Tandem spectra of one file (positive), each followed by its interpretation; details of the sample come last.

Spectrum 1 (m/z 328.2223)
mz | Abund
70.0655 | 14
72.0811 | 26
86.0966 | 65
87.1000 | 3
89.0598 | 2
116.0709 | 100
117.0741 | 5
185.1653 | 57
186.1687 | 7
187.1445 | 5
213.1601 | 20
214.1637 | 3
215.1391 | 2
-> [M+H]+ of C16H29N3O4; a weak lead is Leu-Val-Pro, CC(C)CC(N)C(=O)NC(C(=O)N1CCCC1C(=O)O)C(C)C or something close to it. Likely class: Carboxylic acids and derivatives. (p = 0.52). Retention 2.0 min.
Structure candidates for C16H29N3O4 [M+H]+, most likely first: 0.10 Ile-Val-Pro, CCC(C)C(N)C(=O)NC(C(=O)N1CCCC1C(=O)O)C(C)C; 0.08 Val-Ile-Pro, CCC(C)C(NC(=O)C(N)C(C)C)C(=O)N1CCCC1C(=O)O; 0.06 Leu-Val-Pro, CC(C)CC(N)C(=O)NC(C(=O)N1CCCC1C(=O)O)C(C)C; 0.04 Val-Leu-Pro, CC(C)CC(NC(=O)C(N)C(C)C)C(=O)N1CCCC1C(=O)O; 0.72 none of these
Peak formulas, by exact mass: 70.0655 C4H8N+; 72.0811 C4H10N+; 86.0966 C5H12N+; 116.0709 C5H10NO2+; 185.1653 C10H21N2O+ (loss of C6H9NO3); 187.1445 C9H19N2O2+ (loss of C7H11NO2); 213.1601 C11H21N2O2+ (loss of C5H9NO2)

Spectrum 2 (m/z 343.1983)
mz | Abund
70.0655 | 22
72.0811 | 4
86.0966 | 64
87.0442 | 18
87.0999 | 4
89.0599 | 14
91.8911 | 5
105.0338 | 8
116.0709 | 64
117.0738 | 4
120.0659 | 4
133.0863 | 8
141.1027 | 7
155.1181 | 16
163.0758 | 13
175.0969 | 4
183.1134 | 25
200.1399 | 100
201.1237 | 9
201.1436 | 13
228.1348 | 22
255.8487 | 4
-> [M+H]+ of C15H26N4O5; a weak lead is Asn-Leu-Pro, CC(C)CC(NC(=O)C(N)CC(N)=O)C(=O)N1CCCC1C(=O)O or something close to it. (p = 0.52). Retention 1.8 min.
Structure candidates for C15H26N4O5 [M+H]+, most likely first: 0.27 Asn-Ile-Pro, CCC(C)C(NC(=O)C(N)CC(N)=O)C(=O)N1CCCC1C(=O)O; 0.09 Asn-Leu-Pro, CC(C)CC(NC(=O)C(N)CC(N)=O)C(=O)N1CCCC1C(=O)O; 0.64 none of these
Peak formulas, by exact mass: 70.0655 C4H8N+; 72.0811 C4H10N+; 86.0966 C5H12N+; 87.0442 C4H7O2+; 89.0599 C4H9O2+; 105.0338 C7H5O+; 116.0709 C5H10NO2+; 120.0659 C4H10NO3+; 133.0863 C6H13O3+; 141.1027 C7H13N2O+; 155.1181 C8H15N2O+ (loss of C7H12N2O4); 163.0758 C10H11O2+ (loss of C5H16N4O3); 175.0969 C8H15O4+ (loss of C7H12N4O); 183.1134 C9H15N2O2+ (loss of C6H12N2O3); 200.1399 C9H18N3O2+ (loss of C6H9NO3); 201.1237 C9H17N2O3+ (loss of C6H10N2O2); 228.1348 C10H18N3O3+ (loss of C5H9NO2)

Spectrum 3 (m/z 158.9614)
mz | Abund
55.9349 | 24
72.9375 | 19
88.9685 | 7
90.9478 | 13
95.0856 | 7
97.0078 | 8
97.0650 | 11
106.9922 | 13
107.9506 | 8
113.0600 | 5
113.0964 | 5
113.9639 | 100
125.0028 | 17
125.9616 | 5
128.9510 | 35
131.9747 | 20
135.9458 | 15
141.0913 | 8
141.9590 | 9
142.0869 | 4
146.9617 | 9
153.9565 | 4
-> Likely inorganic or metal-containing ion. (p = 0.80). Retention 1.8 min.

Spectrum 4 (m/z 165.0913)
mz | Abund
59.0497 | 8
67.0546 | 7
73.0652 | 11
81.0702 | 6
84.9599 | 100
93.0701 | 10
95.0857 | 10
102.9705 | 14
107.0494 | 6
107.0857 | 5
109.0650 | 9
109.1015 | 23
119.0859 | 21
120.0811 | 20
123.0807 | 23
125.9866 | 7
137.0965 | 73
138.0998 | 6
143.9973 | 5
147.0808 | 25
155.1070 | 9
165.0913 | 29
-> Mass differences fit H2O to 147.0808, CO to 137.0965, C2H2O to 123.0807, CH2O2 to 119.0859. By mass alone: 137.0965 C9H13O+, 123.0807 C8H11O+, 120.0811 C8H10N+, 119.0859 C9H11+, 109.1015 C8H13+, 109.0650 C7H9O+, 107.0857 C8H11+, 107.0494 C7H7O+, 95.0857 C7H11+, 93.0701 C7H9+, 81.0702 C6H9+, 73.0652 C4H9O+, 67.0546 C5H7+, 59.0497 C3H7O+. No formula scored well. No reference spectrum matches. Retention 1.9 min.

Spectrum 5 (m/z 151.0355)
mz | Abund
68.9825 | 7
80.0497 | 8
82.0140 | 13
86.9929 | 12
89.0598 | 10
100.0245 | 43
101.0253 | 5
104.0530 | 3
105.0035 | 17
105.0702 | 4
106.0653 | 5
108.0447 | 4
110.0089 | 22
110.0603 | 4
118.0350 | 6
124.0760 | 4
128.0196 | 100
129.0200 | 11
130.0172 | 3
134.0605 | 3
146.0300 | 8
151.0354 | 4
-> Likely magnesium adduct ion: MgC5H7N2O2+. (p = 0.79). Retention 1.6 min.

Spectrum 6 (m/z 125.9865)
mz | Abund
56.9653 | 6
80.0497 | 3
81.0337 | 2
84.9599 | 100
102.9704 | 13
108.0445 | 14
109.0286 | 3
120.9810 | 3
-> Likely calcium adduct ion: CaC3H4NO2+. (p = 0.65). Retention 1.6 min.

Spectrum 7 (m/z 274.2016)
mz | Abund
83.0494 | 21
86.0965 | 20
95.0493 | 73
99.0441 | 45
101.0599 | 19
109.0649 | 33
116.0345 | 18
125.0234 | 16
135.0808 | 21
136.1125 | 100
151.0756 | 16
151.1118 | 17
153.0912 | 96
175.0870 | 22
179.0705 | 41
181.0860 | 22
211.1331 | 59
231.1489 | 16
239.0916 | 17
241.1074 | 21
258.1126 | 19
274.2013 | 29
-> Ion formula probably C14H28NO4+. (p = 0.76). Retention 2.1 min.
Peak formulas, by exact mass: 83.0494 C5H7O+ (loss of C9H21NO3); 95.0493 C6H7O+ (loss of C8H21NO3); 99.0441 C5H7O2+ (loss of C9H21NO2); 101.0599 C5H9O2+ (loss of C9H19NO2); 109.0649 C7H9O+ (loss of C7H19NO3); 125.0234 C6H5O3+ (loss of C8H23NO); 135.0808 C9H11O+ (loss of C5H17NO3); 211.1331 C12H19O3+ (loss of C2H9NO); 274.2013 C14H28NO4+ (precursor)

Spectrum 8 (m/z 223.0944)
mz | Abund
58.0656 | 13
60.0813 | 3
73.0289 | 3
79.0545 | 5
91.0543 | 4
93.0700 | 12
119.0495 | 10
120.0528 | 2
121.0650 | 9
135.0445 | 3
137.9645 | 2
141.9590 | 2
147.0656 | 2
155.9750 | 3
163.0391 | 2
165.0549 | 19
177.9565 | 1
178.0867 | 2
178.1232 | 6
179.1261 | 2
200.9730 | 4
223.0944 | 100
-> Likely formula C10H16O4 ([M+Na]+, ion C10H16NaO4+). Retention 1.9 min.

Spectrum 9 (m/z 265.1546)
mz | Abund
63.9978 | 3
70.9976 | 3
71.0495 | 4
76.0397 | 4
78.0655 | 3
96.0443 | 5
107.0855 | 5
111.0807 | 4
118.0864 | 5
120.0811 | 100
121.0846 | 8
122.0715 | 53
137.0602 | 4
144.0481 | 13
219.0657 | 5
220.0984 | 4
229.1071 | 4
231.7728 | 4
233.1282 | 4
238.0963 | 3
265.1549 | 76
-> [M+H]+ of C14H20N2O3; probably Phenylalanylvaline, CC(C)C(NC(=O)C(N)Cc1ccccc1)C(=O)O or a near isomer. (p = 0.85). Retention 1.8 min.
Structure candidates for C14H20N2O3 [M+H]+, most likely first: 0.85 Phenylalanylvaline, CC(C)C(NC(=O)C(N)Cc1ccccc1)C(=O)O; 0.15 none of these
Peak formulas, by exact mass: 71.0495 C4H7O+ (loss of C10H14N2O2); 96.0443 C5H6NO+ (loss of C9H15NO2); 107.0855 C8H11+ (loss of C6H10N2O3); 111.0807 C7H11O+ (loss of C7H10N2O2); 118.0864 C5H12NO2+ (loss of C9H9NO); 120.0811 C8H10N+ (loss of C6H11NO3); 265.1549 C14H21N2O3+ (precursor)

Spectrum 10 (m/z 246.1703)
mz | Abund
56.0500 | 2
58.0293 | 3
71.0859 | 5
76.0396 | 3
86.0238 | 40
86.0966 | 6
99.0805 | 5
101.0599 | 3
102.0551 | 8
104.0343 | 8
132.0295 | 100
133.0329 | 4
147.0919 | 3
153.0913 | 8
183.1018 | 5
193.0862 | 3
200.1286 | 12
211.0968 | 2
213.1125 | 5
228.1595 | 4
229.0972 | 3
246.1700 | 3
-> Ion formula probably C12H24NO4+. (p = 0.87). Retention 2.0 min.
Peak formulas, by exact mass: 71.0859 C5H11+ (loss of C7H13NO4); 86.0238 C3H4NO2+ (loss of C9H20O2); 86.0966 C5H12N+ (loss of C7H12O4); 99.0805 C6H11O+ (loss of C6H13NO3); 102.0551 C4H8NO2+ (loss of C8H16O2); 104.0343 C3H6NO3+ (loss of C9H18O); 132.0295 C4H6NO4+ (loss of C8H18); 153.0913 C9H13O2+ (loss of C3H11NO2); 183.1018 C10H15O3+ (loss of C2H9NO); 200.1286 C10H18NO3+ (loss of C2H6O); 246.1700 C12H24NO4+ (precursor)

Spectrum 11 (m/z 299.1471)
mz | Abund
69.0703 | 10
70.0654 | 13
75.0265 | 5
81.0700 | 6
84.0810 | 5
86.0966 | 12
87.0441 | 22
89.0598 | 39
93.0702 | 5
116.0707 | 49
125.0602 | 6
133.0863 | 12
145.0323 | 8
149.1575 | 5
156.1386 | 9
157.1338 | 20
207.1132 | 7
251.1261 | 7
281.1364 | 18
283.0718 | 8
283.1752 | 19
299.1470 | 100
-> Mass differences fit H2O to 281.1364. Candidate ion formulas, none certain: C11H19N6O4+ 0.64. The first would be C11H18N6O4 as [M+H]+. Assuming C11H19N6O4+: assigned ions: 281.1364 C11H17N6O3+, 251.1261 C10H15N6O2+, 157.1338 C8H17N2O+, 133.0863 C6H13O3+, 125.0602 C7H9O2+, 116.0707 C5H10NO2+, 93.0702 C7H9+, 89.0598 C4H9O2+, 87.0441 C4H7O2+, 86.0966 C5H12N+, 84.0810 C5H10N+, 81.0700 C6H9+, 70.0654 C4H8N+, 69.0703 C5H9+. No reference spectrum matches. Retention 1.6 min.

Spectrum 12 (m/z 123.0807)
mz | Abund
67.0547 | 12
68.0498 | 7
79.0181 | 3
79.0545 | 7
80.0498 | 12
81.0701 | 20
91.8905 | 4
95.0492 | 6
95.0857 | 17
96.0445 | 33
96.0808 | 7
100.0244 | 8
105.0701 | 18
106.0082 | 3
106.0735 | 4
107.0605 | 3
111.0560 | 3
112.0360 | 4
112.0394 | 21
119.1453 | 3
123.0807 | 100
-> Likely formula C8H10O ([M+H]+, ion C8H11O+). Retention 1.6 min.

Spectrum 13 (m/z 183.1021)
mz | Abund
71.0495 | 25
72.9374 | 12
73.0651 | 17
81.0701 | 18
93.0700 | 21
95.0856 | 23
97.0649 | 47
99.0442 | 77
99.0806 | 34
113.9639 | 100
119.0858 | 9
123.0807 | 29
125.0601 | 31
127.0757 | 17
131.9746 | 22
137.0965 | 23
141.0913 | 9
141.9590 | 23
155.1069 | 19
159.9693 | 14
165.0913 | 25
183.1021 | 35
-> Composition C10H15O3+; not identified further. (p = 0.99). Retention 2.3 min.
Peak formulas, by exact mass: 71.0495 C4H7O+ (loss of C6H8O2); 73.0651 C4H9O+ (loss of C6H6O2); 81.0701 C6H9+ (loss of C4H6O3); 93.0700 C7H9+ (loss of C3H6O3); 95.0856 C7H11+ (loss of C3H4O3); 97.0649 C6H9O+ (loss of C4H6O2); 99.0442 C5H7O2+ (loss of C5H8O); 99.0806 C6H11O+ (loss of C4H4O2); 119.0858 C9H11+ (loss of CH2O2 + H2O); 123.0807 C8H11O+ (loss of C2H4O2); 125.0601 C7H9O2+ (loss of C3H6O); 127.0757 C7H11O2+ (loss of C3H4O); 137.0965 C9H13O+ (loss of CH2O2); 141.0913 C8H13O2+ (loss of C2H2O); 155.1069 C9H15O2+ (loss of CO); 165.0913 C10H13O2+ (loss of H2O); 183.1021 C10H15O3+ (precursor)

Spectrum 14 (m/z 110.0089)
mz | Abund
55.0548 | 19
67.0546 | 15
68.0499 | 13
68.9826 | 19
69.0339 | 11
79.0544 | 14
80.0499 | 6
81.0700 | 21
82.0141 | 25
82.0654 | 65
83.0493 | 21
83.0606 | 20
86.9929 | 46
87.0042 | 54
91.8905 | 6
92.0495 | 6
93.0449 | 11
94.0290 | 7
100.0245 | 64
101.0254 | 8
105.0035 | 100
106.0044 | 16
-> Likely magnesium adduct ion: MgC3H4NO2+. (p = 0.79). Retention 1.8 min.

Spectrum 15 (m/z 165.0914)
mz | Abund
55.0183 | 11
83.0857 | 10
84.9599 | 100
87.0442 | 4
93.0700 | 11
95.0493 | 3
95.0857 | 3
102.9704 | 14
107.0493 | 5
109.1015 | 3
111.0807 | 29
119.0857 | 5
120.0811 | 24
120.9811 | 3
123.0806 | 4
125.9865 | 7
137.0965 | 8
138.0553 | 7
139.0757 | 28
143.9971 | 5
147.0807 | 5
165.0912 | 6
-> By mass alone: 137.0965 C9H13O+, 120.0811 C8H10N+, 111.0807 C7H11O+, 93.0700 C7H9+, 83.0857 C6H11+, 55.0183 C3H3O+. No formula scored well. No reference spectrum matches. Retention 2.1 min.

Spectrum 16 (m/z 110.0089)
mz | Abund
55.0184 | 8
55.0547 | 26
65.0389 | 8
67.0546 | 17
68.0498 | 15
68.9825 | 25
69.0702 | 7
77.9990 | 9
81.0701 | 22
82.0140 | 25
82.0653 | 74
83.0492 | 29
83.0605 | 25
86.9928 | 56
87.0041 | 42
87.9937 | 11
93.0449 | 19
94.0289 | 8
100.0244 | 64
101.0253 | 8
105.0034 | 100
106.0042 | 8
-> Likely magnesium adduct ion: MgC3H4NO2+. (p = 0.79). Retention 1.6 min.

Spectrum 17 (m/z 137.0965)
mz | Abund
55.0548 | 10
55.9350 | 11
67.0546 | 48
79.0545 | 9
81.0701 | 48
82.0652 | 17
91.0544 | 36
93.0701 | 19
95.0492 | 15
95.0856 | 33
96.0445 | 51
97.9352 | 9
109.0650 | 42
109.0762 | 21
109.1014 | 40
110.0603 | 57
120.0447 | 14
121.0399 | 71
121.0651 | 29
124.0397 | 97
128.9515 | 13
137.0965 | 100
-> Ion formula probably C9H13O+. Retention 1.7 min.

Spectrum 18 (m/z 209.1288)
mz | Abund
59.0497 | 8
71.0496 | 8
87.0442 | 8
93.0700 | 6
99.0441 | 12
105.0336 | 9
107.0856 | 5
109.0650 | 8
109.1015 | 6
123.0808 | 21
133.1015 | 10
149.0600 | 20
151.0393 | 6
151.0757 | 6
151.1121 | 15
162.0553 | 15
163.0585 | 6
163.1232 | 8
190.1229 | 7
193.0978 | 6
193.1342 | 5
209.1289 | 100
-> Ion formula probably C11H17N2O2+. A better scan would help confirm this. (p = 0.88). Retention 2.0 min.
Peak formulas, by exact mass: 59.0497 C3H7O+ (loss of C8H10N2O); 71.0496 C4H7O+ (loss of C7H10N2O); 87.0442 C4H7O2+ (loss of C7H10N2); 93.0700 C7H9+ (loss of C4H8N2O2); 99.0441 C5H7O2+ (loss of C6H10N2); 105.0336 C7H5O+ (loss of C4H12N2O); 107.0856 C8H11+ (loss of C3H6N2O2); 109.0650 C7H9O+ (loss of C4H8N2O); 109.1015 C8H13+ (loss of C3H4N2O2); 123.0808 C8H11O+ (loss of C3H6N2O); 133.1015 C10H13+ (loss of CH4N2O2); 149.0600 C9H9O2+ (loss of C2H8N2); 151.0757 C9H11O2+ (loss of C2H6N2); 151.1121 C10H15O+ (loss of CH2N2O); 163.1232 C10H15N2+ (loss of CH2O2); 193.0978 C10H13N2O2+ (loss of CH4); 209.1289 C11H17N2O2+ (precursor)

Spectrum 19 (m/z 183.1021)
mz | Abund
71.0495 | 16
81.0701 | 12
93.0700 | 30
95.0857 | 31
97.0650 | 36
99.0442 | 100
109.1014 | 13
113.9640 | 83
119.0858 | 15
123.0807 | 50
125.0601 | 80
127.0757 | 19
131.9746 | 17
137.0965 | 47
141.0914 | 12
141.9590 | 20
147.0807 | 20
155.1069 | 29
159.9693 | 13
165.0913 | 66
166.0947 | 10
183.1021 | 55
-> Likely formula C10H14O3 ([M+H]+, ion C10H15O3+). (p = 0.85). Retention 1.9 min.
Peak formulas, by exact mass: 71.0495 C4H7O+ (loss of C6H8O2); 81.0701 C6H9+ (loss of C4H6O3); 93.0700 C7H9+ (loss of C3H6O3); 95.0857 C7H11+ (loss of C3H4O3); 97.0650 C6H9O+ (loss of C4H6O2); 99.0442 C5H7O2+ (loss of C5H8O); 109.1014 C8H13+ (loss of C2H2O3); 119.0858 C9H11+ (loss of CH2O2 + H2O); 123.0807 C8H11O+ (loss of C2H4O2); 125.0601 C7H9O2+ (loss of C3H6O); 127.0757 C7H11O2+ (loss of C3H4O); 137.0965 C9H13O+ (loss of CH2O2); 141.0914 C8H13O2+ (loss of C2H2O); 147.0807 C10H11O+ (loss of 2 H2O); 155.1069 C9H15O2+ (loss of CO); 165.0913 C10H13O2+ (loss of H2O); 183.1021 C10H15O3+ (precursor)

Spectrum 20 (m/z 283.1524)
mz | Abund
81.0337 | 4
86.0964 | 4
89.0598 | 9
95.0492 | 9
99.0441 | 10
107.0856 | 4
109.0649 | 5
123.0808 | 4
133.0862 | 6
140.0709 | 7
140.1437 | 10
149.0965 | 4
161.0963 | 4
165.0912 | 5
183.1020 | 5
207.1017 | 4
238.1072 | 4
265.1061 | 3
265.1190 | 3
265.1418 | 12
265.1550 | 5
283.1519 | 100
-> Mass differences fit H2O to 265.1418. By mass alone: 149.0965 C10H13O+, 140.1437 C9H18N+, 133.0862 C6H13O3+, 123.0808 C8H11O+, 109.0649 C7H9O+, 107.0856 C8H11+, 99.0441 C5H7O2+, 95.0492 C6H7O+, 89.0598 C4H9O2+, 86.0964 C5H12N+, 81.0337 C5H5O+. No formula scored well. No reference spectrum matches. Retention 2.3 min.

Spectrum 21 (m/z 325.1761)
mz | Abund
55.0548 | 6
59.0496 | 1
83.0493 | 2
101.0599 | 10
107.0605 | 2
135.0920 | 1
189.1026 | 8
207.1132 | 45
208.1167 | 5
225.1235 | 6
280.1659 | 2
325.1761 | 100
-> Ion formula probably C16H25N2O5+. A better scan would help confirm this. (p = 0.80). Retention 2.1 min.
Peak formulas, by exact mass: 55.0548 C4H7+; 83.0493 C5H7O+; 101.0599 C5H9O2+; 107.0605 C6H7N2+; 189.1026 C11H13N2O+ (loss of C5H12O4); 207.1132 C11H15N2O2+ (loss of C5H10O3); 225.1235 C11H17N2O3+ (loss of C5H8O2); 325.1761 C16H25N2O5+ (precursor)

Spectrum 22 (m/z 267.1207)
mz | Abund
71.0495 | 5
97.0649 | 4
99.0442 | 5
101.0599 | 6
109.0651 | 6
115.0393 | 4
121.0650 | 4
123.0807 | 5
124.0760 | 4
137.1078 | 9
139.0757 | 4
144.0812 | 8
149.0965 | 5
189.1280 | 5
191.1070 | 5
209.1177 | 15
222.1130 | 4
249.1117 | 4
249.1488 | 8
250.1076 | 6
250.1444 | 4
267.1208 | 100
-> By mass alone: 144.0812 C10H10N+, 137.1078 C8H13N2+, 124.0760 C7H10NO+, 123.0807 C8H11O+, 115.0393 C5H7O3+, 109.0651 C7H9O+, 101.0599 C5H9O2+, 99.0442 C5H7O2+, 97.0649 C6H9O+, 71.0495 C4H7O+. No formula scored well. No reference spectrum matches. Retention 2.3 min.

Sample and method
Source: Homo sapiens
Mass spectrometer: Q Exactive
Study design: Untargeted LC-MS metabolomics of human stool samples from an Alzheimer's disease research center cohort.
Material: stool
Data set: U19 Stanford ADRC Samples
